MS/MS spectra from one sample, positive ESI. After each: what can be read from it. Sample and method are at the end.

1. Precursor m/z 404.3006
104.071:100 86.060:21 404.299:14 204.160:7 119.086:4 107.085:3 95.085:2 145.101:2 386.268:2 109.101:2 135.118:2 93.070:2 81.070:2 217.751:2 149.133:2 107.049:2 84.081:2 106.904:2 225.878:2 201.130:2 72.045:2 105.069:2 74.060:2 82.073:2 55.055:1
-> Tentatively the lipid CAR 14:0;O2 (C21H41NO6, [M+H]+). This scan alone may not settle the call. Observed at 254 s.
Peaks:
- 86.060 C4H8NO+
- 104.071 C4H10NO2+
- 204.160 C10H22NO3+
- 404.299 C21H42NO6+ (precursor)

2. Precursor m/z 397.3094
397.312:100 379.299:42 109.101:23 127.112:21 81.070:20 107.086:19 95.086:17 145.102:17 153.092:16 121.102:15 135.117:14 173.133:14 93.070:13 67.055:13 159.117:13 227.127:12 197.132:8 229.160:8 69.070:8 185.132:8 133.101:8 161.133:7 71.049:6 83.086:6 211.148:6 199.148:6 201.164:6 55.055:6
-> Mass differences fit H2O to 379.299. Small ions: 173.133 C13H17+, 161.133 C12H17+, 159.117 C12H15+, 153.092 C9H13O2+, 145.102 C11H13+, 135.117 C10H15+, 133.101 C10H13+, 127.112 C8H15O+, 121.102 C9H13+, 109.101 C8H13+, 107.086 C8H11+, 95.086 C7H11+, 93.070 C7H9+, 83.086 C6H11+, 81.070 C6H9+, 71.049 C4H7O+, 69.070 C5H9+, 67.055 C5H7+, 55.055 C4H7+. No formula scored well. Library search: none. Observed at 255 s.

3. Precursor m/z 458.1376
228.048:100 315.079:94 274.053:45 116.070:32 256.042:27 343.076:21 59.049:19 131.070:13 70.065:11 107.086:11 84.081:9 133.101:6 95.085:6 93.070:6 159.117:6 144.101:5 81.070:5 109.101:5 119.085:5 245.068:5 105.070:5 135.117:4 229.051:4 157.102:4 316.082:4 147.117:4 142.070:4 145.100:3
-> Ion formula probably C22H24N3O6S+. Likely class: Carboxylic acids and derivatives. Observed at 255 s.
Candidates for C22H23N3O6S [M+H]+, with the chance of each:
- 16% O=C(NC(CO)C(=O)N1CCCC1C(=O)O)C1CSC(c2ccc3ccccc3c2O)=N1 (in silico)
- 84% other
Peaks:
- 59.049 C3H7O+
- 70.065 C4H8N+
- 81.070 C6H9+
- 84.081 C5H10N+
- 93.070 C7H9+
- 95.085 C7H11+
- 105.070 C8H9+
- 107.086 C8H11+
- 109.101 C8H13+
- 116.070 C5H10NO2+
- 119.085 C9H11+
- 131.070 C6H11O3+
- 133.101 C10H13+
- 135.117 C10H15+
- 144.101 C7H14NO2+
- 159.117 C12H15+
- 228.048 C13H10NOS+
- 256.042 C14H10NO2S+
- 274.053 C14H12NO3S+
- 315.079 C16H15N2O3S+
- 343.076 C17H15N2O4S+

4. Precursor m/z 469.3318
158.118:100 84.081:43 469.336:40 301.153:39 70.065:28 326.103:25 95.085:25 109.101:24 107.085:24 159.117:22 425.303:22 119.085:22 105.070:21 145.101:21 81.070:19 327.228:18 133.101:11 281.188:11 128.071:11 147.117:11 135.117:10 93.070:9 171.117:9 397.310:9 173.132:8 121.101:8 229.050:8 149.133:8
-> Small ions: 173.132 C13H17+, 171.117 C13H15+, 159.117 C12H15+, 158.118 C8H16NO2+, 149.133 C11H17+, 147.117 C11H15+, 145.101 C11H13+, 135.117 C10H15+, 133.101 C10H13+, 128.071 C6H10NO2+, 121.101 C9H13+, 119.085 C9H11+, 109.101 C8H13+, 107.085 C8H11+, 105.070 C8H9+, 95.085 C7H11+, 93.070 C7H9+, 84.081 C5H10N+, 81.070 C6H9+, 70.065 C4H8N+. No formula scored well. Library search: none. Observed at 255 s.

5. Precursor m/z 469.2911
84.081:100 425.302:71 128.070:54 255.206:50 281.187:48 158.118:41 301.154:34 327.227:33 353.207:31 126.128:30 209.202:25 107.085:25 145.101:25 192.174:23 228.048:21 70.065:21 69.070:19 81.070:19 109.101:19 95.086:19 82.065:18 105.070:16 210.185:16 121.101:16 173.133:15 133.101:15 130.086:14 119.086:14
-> Mass differences fit CO2 to 425.302. Small ions: 173.133 C13H17+, 158.118 C8H16NO2+, 145.101 C11H13+, 133.101 C10H13+, 130.086 C6H12NO2+, 128.070 C6H10NO2+, 126.128 C8H16N+, 121.101 C9H13+, 119.086 C9H11+, 109.101 C8H13+, 107.085 C8H11+, 105.070 C8H9+, 95.086 C7H11+, 84.081 C5H10N+, 82.065 C5H8N+, 81.070 C6H9+, 70.065 C4H8N+, 69.070 C5H9+. Tentative formulas, best first: C24H41N2O7+ 0.20. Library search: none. Observed at 257 s.

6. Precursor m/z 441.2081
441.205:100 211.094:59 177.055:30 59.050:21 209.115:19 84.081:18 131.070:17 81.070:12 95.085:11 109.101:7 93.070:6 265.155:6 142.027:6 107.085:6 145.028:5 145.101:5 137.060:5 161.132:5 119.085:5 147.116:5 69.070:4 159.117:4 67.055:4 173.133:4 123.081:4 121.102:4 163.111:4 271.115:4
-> Small ions: 161.132 C12H17+, 159.117 C12H15+, 147.116 C11H15+, 145.101 C11H13+, 131.070 C6H11O3+, 123.081 C8H11O+, 121.102 C9H13+, 119.085 C9H11+, 109.101 C8H13+, 107.085 C8H11+, 95.085 C7H11+, 93.070 C7H9+, 84.081 C5H10N+, 81.070 C6H9+, 69.070 C5H9+, 67.055 C5H7+, 59.050 C3H7O+. No formula scored well. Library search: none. Observed at 258 s.

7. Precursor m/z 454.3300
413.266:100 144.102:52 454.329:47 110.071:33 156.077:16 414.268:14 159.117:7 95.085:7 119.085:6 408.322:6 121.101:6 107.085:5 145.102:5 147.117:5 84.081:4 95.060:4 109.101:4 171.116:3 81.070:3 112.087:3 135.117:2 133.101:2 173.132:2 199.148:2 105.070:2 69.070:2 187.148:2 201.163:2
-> Small ions: 159.117 C12H15+, 144.102 C7H14NO2+, 121.101 C9H13+, 119.085 C9H11+, 110.071 C5H8N3+, 107.085 C8H11+, 95.085 C7H11+. No formula scored well. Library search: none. Observed at 259 s.

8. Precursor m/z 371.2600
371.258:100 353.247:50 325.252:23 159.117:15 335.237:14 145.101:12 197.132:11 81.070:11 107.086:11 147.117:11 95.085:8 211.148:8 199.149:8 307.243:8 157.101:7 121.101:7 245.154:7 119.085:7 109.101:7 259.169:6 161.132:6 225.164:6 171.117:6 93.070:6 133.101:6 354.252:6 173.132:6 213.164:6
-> Likely formula C24H38O5 ([M+H-2H2O]+, ion C24H35O3+). Likely class: Steroids and steroid derivatives. Observed at 259 s.
Candidates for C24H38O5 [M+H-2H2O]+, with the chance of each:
- 12% CC(CCC(=O)O)C1CCC2C3C(=CC(O)C12C)C1(C)CCC(O)CC1CC3O
- 10% CC(CCC(=O)O)C1CCC2C3C(=O)C(O)C4CC(O)CCC4(C)C3CCC12C
- 3% CC(CCC(=O)O)C1CCC2C3C(O)C=C4CC(O)CCC4(C)C3C(O)CC12C
- 75% other
Peaks:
- 81.070 C6H9+
- 93.070 C7H9+
- 95.085 C7H11+
- 107.086 C8H11+
- 109.101 C8H13+
- 119.085 C9H11+
- 121.101 C9H13+
- 133.101 C10H13+
- 145.101 C11H13+
- 147.117 C11H15+
- 157.101 C12H13+
- 159.117 C12H15+
- 161.132 C12H17+
- 171.117 C13H15+
- 173.132 C13H17+
- 197.132 C15H17+
- 199.149 C15H19+
- 211.148 C16H19+
- 213.164 C16H21+
- 225.164 C17H21+
- 245.154 C16H21O2+
- 259.169 C17H23O2+
- 307.243 C23H31+ loss of CH2O2 + H2O
- 325.252 C23H33O+ loss of CH2O2
- 335.237 C24H31O+ loss of 2 H2O
- 353.247 C24H33O2+ loss of H2O
- 371.258 C24H35O3+ (precursor)

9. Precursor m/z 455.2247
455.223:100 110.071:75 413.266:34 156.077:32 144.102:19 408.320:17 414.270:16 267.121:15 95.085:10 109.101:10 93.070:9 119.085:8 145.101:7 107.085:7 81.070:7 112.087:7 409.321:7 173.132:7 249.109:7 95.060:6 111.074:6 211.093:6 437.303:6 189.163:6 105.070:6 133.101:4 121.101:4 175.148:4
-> Small ions: 173.132 C13H17+, 156.077 C6H10N3O2+, 145.101 C11H13+, 144.102 C7H14NO2+, 133.101 C10H13+, 121.101 C9H13+, 119.085 C9H11+, 112.087 C5H10N3+, 110.071 C5H8N3+, 109.101 C8H13+, 107.085 C8H11+, 105.070 C8H9+, 95.085 C7H11+, 95.060 C5H7N2+, 93.070 C7H9+, 81.070 C6H9+. No formula scored well. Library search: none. Observed at 260 s.

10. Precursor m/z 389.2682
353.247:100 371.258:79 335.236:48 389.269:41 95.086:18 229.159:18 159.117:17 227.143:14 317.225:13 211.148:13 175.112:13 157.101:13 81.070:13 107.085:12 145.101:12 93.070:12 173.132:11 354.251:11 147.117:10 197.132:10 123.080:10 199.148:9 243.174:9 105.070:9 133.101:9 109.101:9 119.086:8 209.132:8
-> Likely CC(CCC(=O)O)C1CCC2C3C(O)C(O)C4CC(O)CCC4(C)C3CC(O)C12C or a close isomer (C24H40O6, [M+H-2H2O]+). Likely class: Steroids and steroid derivatives. Observed at 261 s.
Candidates, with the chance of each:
- 11% 3beta,7alpha,12alpha-Trihydroxychol-5-en-24-oic Acid, CC(CCC(=O)O)C1CCC2C3C(O)C=C4CC(O)CCC4(C)C3CC(O)C12C as [M+H-H2O]+
- 5% CC(CCC(=O)O)C1CCC2C3C(O)C(O)C4CC(O)CCC4(C)C3CC(O)C12C as [M+H-2H2O]+
- 4% CC(CCC(=O)O)C1CCC2C3C(=O)C(O)C4CC(O)CCC4(C)C3CCC12C as [M+H-H2O]+
- 80% other
Peaks:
- 81.070 C6H9+
- 93.070 C7H9+
- 95.086 C7H11+
- 105.070 C8H9+
- 107.085 C8H11+
- 109.101 C8H13+
- 119.086 C9H11+
- 123.080 C8H11O+
- 133.101 C10H13+
- 145.101 C11H13+
- 147.117 C11H15+
- 157.101 C12H13+
- 159.117 C12H15+
- 173.132 C13H17+
- 175.112 C12H15O+
- 197.132 C15H17+
- 199.148 C15H19+
- 209.132 C16H17+
- 211.148 C16H19+
- 227.143 C16H19O+
- 229.159 C16H21O+
- 243.174 C17H23O+
- 317.225 C24H29+ loss of H8O4
- 335.236 C24H31O+ loss of 3 H2O
- 353.247 C24H33O2+ loss of 2 H2O
- 371.258 C24H35O3+ loss of H2O
- 389.269 C24H37O4+ (precursor)

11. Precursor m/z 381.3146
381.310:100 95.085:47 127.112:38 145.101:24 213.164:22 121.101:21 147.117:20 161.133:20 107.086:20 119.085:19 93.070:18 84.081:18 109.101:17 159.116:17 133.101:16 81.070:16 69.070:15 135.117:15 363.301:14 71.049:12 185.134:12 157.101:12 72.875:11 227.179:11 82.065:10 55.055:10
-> Small ions: 161.133 C12H17+, 159.116 C12H15+, 157.101 C12H13+, 147.117 C11H15+, 145.101 C11H13+, 135.117 C10H15+, 133.101 C10H13+, 121.101 C9H13+, 119.085 C9H11+, 109.101 C8H13+, 107.086 C8H11+, 95.085 C7H11+, 93.070 C7H9+, 84.081 C5H10N+, 82.065 C5H8N+, 81.070 C6H9+, 71.049 C4H7O+, 69.070 C5H9+, 55.055 C4H7+. No formula scored well. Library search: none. Observed at 262 s.

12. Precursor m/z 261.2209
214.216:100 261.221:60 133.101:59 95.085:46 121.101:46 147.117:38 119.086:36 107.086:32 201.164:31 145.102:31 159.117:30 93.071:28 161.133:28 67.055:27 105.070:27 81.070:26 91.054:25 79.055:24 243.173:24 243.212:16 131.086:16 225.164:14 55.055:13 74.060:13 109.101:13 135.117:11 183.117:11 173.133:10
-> Composition C18H29O+; not identified further. Observed at 263 s.
Peaks:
- 55.055 C4H7+
- 67.055 C5H7+
- 79.055 C6H7+
- 81.070 C6H9+
- 91.054 C7H7+
- 93.071 C7H9+
- 95.085 C7H11+
- 105.070 C8H9+
- 107.086 C8H11+
- 109.101 C8H13+
- 119.086 C9H11+
- 121.101 C9H13+
- 131.086 C10H11+
- 133.101 C10H13+
- 135.117 C10H15+
- 145.102 C11H13+
- 147.117 C11H15+
- 159.117 C12H15+
- 161.133 C12H17+
- 173.133 C13H17+ loss of C5H12O
- 201.164 C15H21+ loss of C3H8O
- 243.212 C18H27+ loss of H2O
- 261.221 C18H29O+ (precursor)

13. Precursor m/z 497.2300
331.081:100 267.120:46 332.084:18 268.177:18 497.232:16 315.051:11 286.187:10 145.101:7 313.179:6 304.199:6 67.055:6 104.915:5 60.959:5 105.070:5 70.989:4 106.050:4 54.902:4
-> Small ions: 145.101 C11H13+, 67.055 C5H7+. No formula scored well. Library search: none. Observed at 264 s.

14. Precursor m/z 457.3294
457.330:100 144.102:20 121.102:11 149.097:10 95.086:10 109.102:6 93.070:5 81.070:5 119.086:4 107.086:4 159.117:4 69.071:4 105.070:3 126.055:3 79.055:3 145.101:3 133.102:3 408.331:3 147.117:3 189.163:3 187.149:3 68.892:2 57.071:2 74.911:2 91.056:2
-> Composition C29H45O4+; not identified further. This scan alone may not settle the call. Observed at 266 s.
Peaks:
- 57.071 C4H9+
- 69.071 C5H9+
- 79.055 C6H7+
- 81.070 C6H9+
- 93.070 C7H9+
- 95.086 C7H11+
- 105.070 C8H9+
- 107.086 C8H11+
- 109.102 C8H13+
- 119.086 C9H11+
- 121.102 C9H13+
- 133.102 C10H13+
- 145.101 C11H13+
- 147.117 C11H15+
- 149.097 C10H13O+
- 159.117 C12H15+
- 187.149 C14H19+
- 189.163 C14H21+
- 457.330 C29H45O4+ (precursor)

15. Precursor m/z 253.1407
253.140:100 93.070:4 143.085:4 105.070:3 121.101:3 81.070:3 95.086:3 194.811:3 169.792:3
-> Ion formula probably C12H22NaO4+. This scan alone may not settle the call. Observed at 266 s.
Candidates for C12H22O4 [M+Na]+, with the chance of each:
- 34% Dodecanedioic acid, O=C(O)CCCCCCCCCCC(=O)O
- 66% other
Peaks:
- 81.070 C6H9+
- 93.070 C7H9+
- 95.086 C7H11+
- 105.070 C8H9+
- 121.101 C9H13+
- 143.085 C11H11+
- 253.140 C12H22NaO4+ (precursor)

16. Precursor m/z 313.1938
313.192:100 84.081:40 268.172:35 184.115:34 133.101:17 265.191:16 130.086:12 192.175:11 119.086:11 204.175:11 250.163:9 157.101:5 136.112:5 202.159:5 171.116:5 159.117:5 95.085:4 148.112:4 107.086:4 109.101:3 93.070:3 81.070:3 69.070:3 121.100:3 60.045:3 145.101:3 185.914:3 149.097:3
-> Mass differences fit CH3NO to 268.172, CH4S to 265.191. Tentative formulas, best first: C16H29N2O2S+ 0.64. The first would be C16H28N2O2S as [M+H]+. If C16H29N2O2S+: assigned ions: 268.172 C15H26NOS+, 265.191 C15H25N2O2+, 250.163 C15H24NS+, 204.175 C14H22N+, 202.159 C14H20N+, 192.175 C13H22N+, 184.115 C10H18NS+, 171.116 C13H15+, 159.117 C12H15+, 157.101 C12H13+, 149.097 C10H13O+, 148.112 C10H14N+, 145.101 C11H13+, 136.112 C9H14N+, 133.101 C10H13+, 130.086 C6H12NO2+, 121.100 C9H13+, 119.086 C9H11+, 109.101 C8H13+, 107.086 C8H11+, 95.085 C7H11+, 93.070 C7H9+, 84.081 C5H10N+, 81.070 C6H9+, 69.070 C5H9+, 60.045 C2H6NO+. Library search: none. Observed at 267 s.

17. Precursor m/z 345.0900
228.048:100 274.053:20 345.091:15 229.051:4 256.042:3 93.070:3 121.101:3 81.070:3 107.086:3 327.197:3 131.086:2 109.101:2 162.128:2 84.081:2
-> Likely formula C17H16N2O4S ([M+H]+, ion C17H17N2O4S+). This scan alone may not settle the call. Observed at 267 s.
Peaks:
- 228.048 C13H10NOS+
- 274.053 C14H12NO3S+ loss of C3H5NO
- 345.091 C17H17N2O4S+ (precursor)

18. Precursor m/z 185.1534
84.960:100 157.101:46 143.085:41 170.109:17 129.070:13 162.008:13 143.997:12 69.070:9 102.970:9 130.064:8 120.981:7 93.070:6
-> Likely formula C11H20O2 ([M+H]+, ion C11H21O2+). Some main peaks are unassigned, so the spectrum may be mixed. Observed at 267 s.

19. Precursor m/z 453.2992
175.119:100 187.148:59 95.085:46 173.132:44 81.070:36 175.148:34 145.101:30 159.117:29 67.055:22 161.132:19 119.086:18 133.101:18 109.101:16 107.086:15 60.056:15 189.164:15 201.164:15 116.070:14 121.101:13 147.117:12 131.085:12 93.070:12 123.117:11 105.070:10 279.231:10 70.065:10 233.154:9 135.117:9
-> Composition C29H41O4+; not identified further. Another ion of the same compound would help confirm this. Observed at 268 s.
Peaks:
- 67.055 C5H7+
- 81.070 C6H9+
- 93.070 C7H9+
- 95.085 C7H11+
- 105.070 C8H9+
- 107.086 C8H11+
- 109.101 C8H13+
- 119.086 C9H11+
- 121.101 C9H13+
- 123.117 C9H15+
- 131.085 C10H11+
- 133.101 C10H13+
- 135.117 C10H15+
- 145.101 C11H13+
- 147.117 C11H15+
- 159.117 C12H15+
- 161.132 C12H17+
- 173.132 C13H17+
- 175.148 C13H19+
- 187.148 C14H19+
- 189.164 C14H21+
- 201.164 C15H21+
- 233.154 C15H21O2+
- 279.231 C18H31O2+

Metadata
Species: Mus musculus
Acquired on: Q Exactive
Sample metadata: extract: methanol-water (1:1); method: C18 reverse phase, positive mode, Q Exactive; time: surgery; strain: C57BL/6N; material: stool; sleep: sleep deprivation; latitude and longitude as deposited: 42.06 N, 87.67 W; treatment: MV
Dataset: ONR Primary - Stool
